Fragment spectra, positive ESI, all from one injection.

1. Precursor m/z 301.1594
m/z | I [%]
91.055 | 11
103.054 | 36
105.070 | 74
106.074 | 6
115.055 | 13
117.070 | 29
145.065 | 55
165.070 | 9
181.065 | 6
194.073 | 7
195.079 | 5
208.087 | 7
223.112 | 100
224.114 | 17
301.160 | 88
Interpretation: Best ion formula, uncertain: C22H21O+. It comes off at 15.3 min.
Peaks: 91.055 C7H7+ | 103.054 C8H7+ (C14H14O lost) | 105.070 C8H9+ (C14H12O lost) | 115.055 C9H7+ (C13H14O lost) | 117.070 C9H9+ (C13H12O lost) | 145.065 C10H9O+ (C12H12 lost) | 165.070 C13H9+ (C9H12O lost) | 181.065 C13H9O+ (C9H12 lost) | 223.112 C16H15O+ (C6H6 lost) | 301.160 precursor

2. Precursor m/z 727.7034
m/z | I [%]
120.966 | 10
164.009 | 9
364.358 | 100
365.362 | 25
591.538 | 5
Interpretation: Candidate ion formulas, none certain: C48H91N2O2+ (score 0.13, explains 43%). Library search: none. It comes off at 17.8 min.

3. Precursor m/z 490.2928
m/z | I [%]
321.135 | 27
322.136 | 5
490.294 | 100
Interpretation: Likely formula C29H41NO4 ([M+Na]+, ion C29H41NNaO4+). Another ion of the same compound would help confirm this. It comes off at 13.2 min.
Peaks: 321.135 C18H20NNaO3+• | 490.294 precursor

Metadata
Organism or sample type: Burkholderia
Acquired on: impact
Preparation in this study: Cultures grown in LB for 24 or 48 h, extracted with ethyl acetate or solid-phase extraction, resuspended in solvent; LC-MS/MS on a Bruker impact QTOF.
Medium: LB
Strain: Burkholderia thailandensis E264
Extract: solid-phase extraction
Time: 24 h
Study: Burkholderia trimethoprim LB
